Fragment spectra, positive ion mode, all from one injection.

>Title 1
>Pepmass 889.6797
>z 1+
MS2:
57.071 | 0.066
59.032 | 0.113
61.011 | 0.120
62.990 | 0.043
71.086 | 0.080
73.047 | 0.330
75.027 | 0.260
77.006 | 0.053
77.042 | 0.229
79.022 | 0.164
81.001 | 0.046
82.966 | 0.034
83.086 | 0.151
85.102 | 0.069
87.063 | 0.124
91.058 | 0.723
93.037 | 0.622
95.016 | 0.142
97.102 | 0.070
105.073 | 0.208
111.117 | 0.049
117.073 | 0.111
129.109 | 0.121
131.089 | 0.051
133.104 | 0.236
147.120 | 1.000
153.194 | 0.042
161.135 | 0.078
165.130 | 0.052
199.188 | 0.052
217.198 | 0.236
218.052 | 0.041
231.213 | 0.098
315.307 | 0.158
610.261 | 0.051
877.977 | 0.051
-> By mass alone: 97.102 C7H13+, 85.102 C6H13+. Elutes at 487 s.

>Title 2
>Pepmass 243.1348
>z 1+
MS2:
81.045 | 0.090 (C4H5N2+)
95.061 | 0.110 (C5H7N2+)
107.061 | 0.167 (C6H7N2+)
110.071 | 0.106 (C5H8N3+)
114.956 | 0.184
116.952 | 0.086
120.056 | 0.146 (C6H6N3+)
122.071 | 0.125 (C6H8N3+)
124.087 | 0.101 (C6H10N3+)
132.967 | 0.069
134.071 | 0.131 (C7H8N3+)
135.067 | 0.081 (C6H7N4+)
136.087 | 0.089 (C7H10N3+)
148.087 | 0.099 (C8H10N3+ (loss of C4H5N3))
149.082 | 0.075 (C7H9N4+ (loss of C5H6N2))
153.066 | 0.074
160.087 | 0.079 (C9H10N3+ (loss of C3H5N3))
161.082 | 0.805 (C8H9N4+ (loss of C4H6N2))
162.066 | 0.248
162.078 | 0.089 (C7H8N5+ (loss of C5H7N))
163.098 | 0.136 (C8H11N4+ (loss of C4H4N2))
175.098 | 0.100 (C9H11N4+ (loss of C3H4N2))
178.959 | 0.320
179.093 | 0.272
180.955 | 0.097
187.098 | 0.082 (C10H11N4+ (loss of C2H4N2))
201.114 | 0.097 (C11H13N4+ (loss of CH2N2))
201.976 | 0.084
202.109 | 1.000 (C10H12N5+ (loss of C2H3N))
204.124 | 0.078 (C10H14N5+ (loss of C2HN))
216.125 | 0.070 (C11H14N5+ (loss of HCN))
220.119 | 0.697
221.123 | 0.087
226.109 | 0.077 (C12H12N5+ (loss of NH3))
226.180 | 0.090
243.135 | 0.395 (C12H15N6+ precursor)
-> Ion formula probably C12H15N6+. Another ion of the same compound would help confirm this. (p = 0.85). Elutes at 489 s.

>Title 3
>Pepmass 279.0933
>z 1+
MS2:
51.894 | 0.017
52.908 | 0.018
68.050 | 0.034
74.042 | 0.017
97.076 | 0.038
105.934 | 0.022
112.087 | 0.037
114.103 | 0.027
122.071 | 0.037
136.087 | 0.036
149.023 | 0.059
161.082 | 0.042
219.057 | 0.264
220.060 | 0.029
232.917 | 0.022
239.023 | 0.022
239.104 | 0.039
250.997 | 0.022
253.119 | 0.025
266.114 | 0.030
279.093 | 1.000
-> The ion is C18H16OP+. This scan alone may not settle the call. Elutes at 490 s.

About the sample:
Source: Homo sapiens
MS platform: Q Exactive
Run details: material: blood plasma
Study: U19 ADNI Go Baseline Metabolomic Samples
